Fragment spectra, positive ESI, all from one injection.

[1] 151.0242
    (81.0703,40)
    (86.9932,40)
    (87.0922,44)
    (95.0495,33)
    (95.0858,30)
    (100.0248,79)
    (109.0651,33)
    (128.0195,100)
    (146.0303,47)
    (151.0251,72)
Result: Unassigned. Eluted at 15.5 min.

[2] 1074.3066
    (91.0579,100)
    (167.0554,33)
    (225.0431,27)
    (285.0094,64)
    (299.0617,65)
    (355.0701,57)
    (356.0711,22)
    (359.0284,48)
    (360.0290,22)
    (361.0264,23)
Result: Reads as siloxane background ion. Eluted at 12.9 min.

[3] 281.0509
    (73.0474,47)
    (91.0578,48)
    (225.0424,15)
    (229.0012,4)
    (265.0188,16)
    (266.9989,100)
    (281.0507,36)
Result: Reads as siloxane background ion. Eluted at 16.8 min.

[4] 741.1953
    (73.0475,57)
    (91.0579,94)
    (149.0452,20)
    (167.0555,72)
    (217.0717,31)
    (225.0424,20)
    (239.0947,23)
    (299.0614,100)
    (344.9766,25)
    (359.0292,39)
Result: Reads as siloxane background ion. Eluted at 13.2 min.

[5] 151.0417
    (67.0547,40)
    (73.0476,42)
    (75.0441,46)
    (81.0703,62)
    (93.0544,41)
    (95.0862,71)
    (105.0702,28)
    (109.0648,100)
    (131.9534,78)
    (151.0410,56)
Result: Small ions: 93.0544 C3H9O3+, 75.0441 C3H7O2+. Eluted at 16.1 min.

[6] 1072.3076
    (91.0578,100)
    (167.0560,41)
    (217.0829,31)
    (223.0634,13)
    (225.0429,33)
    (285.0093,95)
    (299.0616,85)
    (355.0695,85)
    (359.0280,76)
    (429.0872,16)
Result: Reads as siloxane background ion. Eluted at 13.4 min.

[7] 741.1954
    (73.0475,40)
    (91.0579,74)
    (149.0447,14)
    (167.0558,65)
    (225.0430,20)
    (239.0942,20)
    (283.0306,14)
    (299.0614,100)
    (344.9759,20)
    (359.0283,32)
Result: Reads as siloxane background ion. Eluted at 13.6 min.

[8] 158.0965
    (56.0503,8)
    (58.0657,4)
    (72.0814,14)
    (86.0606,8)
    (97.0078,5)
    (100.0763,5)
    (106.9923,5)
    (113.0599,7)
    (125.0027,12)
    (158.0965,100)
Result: Best ion formula, uncertain: C11H12N+. Possibly formed in the source. Eluted at 16.3 min.

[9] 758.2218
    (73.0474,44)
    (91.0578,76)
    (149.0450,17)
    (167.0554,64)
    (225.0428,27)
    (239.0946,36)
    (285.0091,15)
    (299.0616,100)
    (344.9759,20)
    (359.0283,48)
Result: Reads as siloxane background ion. Eluted at 13.0 min.

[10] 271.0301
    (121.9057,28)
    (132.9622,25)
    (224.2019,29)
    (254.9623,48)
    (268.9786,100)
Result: Reads as inorganic or metal-containing ion. Eluted at 17.0 min.

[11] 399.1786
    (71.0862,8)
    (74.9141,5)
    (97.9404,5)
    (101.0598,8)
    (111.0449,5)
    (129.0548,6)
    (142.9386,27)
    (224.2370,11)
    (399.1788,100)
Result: Small ions: 129.0548 C6H9O3+, 111.0449 C6H7O2+, 101.0598 C5H9O2+, 71.0862 C5H11+. Eluted at 14.2 min.

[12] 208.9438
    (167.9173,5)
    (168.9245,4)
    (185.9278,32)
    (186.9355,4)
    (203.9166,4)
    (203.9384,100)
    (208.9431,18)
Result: Reads as inorganic or metal-containing ion. Eluted at 15.7 min.

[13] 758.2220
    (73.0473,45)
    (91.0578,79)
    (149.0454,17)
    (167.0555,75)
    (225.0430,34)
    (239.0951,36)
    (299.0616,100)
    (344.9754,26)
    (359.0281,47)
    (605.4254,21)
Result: Reads as siloxane background ion. Eluted at 15.1 min.

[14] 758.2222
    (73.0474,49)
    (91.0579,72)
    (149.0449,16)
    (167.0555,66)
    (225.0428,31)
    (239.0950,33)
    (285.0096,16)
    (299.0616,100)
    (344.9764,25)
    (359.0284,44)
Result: Reads as siloxane background ion. Eluted at 14.0 min.

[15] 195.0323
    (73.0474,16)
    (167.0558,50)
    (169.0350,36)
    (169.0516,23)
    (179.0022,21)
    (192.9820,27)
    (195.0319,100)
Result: Reads as siloxane background ion. This scan alone may not settle the call. Eluted at 17.5 min.

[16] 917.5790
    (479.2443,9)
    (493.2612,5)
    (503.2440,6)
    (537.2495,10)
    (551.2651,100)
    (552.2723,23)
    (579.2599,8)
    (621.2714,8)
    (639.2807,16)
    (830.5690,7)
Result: Best ion formula, uncertain: C56H77N4O7+. Eluted at 14.4 min.
Fragment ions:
- 537.2495: C32H33N4O4+
- 551.2651: C33H35N4O4+
- 552.2723: C30H38N3O7+
- 579.2599: C34H35N4O5+
- 621.2714: C36H37N4O6+
Chance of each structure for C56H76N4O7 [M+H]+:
- C=Cc1c(C)c2cc3nc(c4c5nc(cc6[nH]c(cc1[nH]2)c(C)c6CC)C(C)=C5C(=O)OC4(OC)C(=O)OC)C(CCC(=O)OCC=C(C)CCCC(C)CCCC(C)CCCC(C)C)C3C, p=0.17
- C=Cc1c2[nH]c(c1C)C=C1N=C(C(=C(O)C(=O)OC)C3=NC(=CC4=NC(=C2)C(C)=C4CC)C(C)=C3C(=O)OC)C(CCC(=O)OCC=C(C)CCCC(C)CCCC(C)CCCC(C)C)C1C, p=0.06
- none of these, p=0.77

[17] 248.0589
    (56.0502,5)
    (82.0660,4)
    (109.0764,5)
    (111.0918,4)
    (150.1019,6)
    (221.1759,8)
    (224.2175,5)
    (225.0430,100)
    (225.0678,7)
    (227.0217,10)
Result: Reads as siloxane background ion. Eluted at 16.4 min.

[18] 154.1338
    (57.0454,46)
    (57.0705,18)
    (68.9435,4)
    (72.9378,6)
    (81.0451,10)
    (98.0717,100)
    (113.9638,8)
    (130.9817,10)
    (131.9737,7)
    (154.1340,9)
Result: C8H16N3+; most likely C8H15N3 as [M+H]+. No structure assigned. Eluted at 16.0 min.
Fragment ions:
- 57.0454: C2H5N2+ loss of C6H11N
- 57.0705: C4H9+ loss of C4H7N3
- 81.0451: C4H5N2+ loss of C4H11N
- 98.0717: C4H8N3+ loss of C4H8
- 154.1340: C8H16N3+ (precursor)

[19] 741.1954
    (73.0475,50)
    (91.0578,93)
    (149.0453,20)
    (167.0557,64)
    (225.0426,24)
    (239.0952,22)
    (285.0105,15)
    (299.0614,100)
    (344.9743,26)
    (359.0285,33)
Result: Reads as siloxane background ion. Eluted at 14.3 min.

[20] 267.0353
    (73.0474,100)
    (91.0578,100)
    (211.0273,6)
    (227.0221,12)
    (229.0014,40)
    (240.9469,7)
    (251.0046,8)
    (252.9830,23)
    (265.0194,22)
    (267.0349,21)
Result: Reads as metal adduct ion. This scan alone may not settle the call. Eluted at 17.0 min.

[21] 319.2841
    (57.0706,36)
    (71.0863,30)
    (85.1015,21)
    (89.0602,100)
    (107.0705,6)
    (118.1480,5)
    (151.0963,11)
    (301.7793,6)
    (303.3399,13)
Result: C18H39O4+; most likely C18H38O4 as [M+H]+. No structure assigned. Likely class: Organooxygen compounds. Eluted at 14.7 min.
Fragment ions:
- 57.0706: C4H9+
- 71.0863: C5H11+
- 85.1015: C6H13+
- 107.0705: C4H11O3+
- 151.0963: C6H15O4+
Chance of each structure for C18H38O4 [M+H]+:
- Triethylene Glycol Monododecyl Ether, CCCCCCCCCCCCOCCOCCOCCO, p=0.30
- none of these, p=0.70

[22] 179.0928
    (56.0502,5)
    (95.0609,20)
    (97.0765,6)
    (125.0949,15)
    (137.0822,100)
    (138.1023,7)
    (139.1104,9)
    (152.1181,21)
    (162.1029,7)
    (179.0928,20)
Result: C8H11N4O+; most likely C8H10N4O as [M+H]+. No structure assigned. Eluted at 16.4 min.
Fragment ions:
- 56.0502: C3H6N+
- 95.0609: C5H7N2+ loss of C3H4N2O
- 97.0765: C5H9N2+ loss of C3H2N2O
- 137.0822: C6H9N4+ loss of C2H2O
- 179.0928: C8H11N4O+ (precursor)

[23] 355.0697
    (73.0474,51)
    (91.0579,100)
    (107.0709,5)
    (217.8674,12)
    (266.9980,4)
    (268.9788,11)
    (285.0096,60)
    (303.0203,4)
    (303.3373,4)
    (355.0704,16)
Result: Reads as siloxane background ion. Eluted at 14.3 min.

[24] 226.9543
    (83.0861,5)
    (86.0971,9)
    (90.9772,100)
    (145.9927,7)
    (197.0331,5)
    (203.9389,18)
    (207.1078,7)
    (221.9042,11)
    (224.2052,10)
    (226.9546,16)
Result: Not annotated. Eluted at 15.7 min.

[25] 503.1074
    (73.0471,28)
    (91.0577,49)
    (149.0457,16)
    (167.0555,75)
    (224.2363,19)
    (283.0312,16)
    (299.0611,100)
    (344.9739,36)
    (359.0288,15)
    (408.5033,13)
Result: Reads as siloxane background ion. Eluted at 13.5 min.

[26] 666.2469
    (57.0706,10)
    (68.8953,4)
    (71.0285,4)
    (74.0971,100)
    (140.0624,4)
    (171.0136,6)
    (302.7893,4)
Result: Tentative formulas, best first: C24H44NO20+ (61% of fragment height). Small ions: 74.0971 C4H12N+. Eluted at 15.0 min.

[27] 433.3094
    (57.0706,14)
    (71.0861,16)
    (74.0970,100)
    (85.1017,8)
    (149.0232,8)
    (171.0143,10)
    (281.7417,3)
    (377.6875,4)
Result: Tentative formulas, best first: C22H45N2O4S+ (66% of fragment height). Small ions: 85.1017 C6H13+, 74.0970 C4H12N+, 71.0861 C5H11+. Eluted at 14.6 min.

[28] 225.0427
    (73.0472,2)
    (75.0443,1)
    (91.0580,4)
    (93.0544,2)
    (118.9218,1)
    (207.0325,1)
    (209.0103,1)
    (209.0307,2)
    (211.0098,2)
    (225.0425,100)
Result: Mass differences fit H2O to 207.0325. Small ions: 93.0544 C3H9O3+, 75.0443 C3H7O2+. Eluted at 17.6 min.

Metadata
Source: Stanieria cyanosphaera SAG 33.87
MS platform: Q Exactive HF
Preparation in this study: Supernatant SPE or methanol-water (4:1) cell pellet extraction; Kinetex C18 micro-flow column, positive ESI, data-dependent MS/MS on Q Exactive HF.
Extract: solid-phase extraction of supernatant
Method: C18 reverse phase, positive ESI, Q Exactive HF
Material: culture supernatant (SPE)
Title: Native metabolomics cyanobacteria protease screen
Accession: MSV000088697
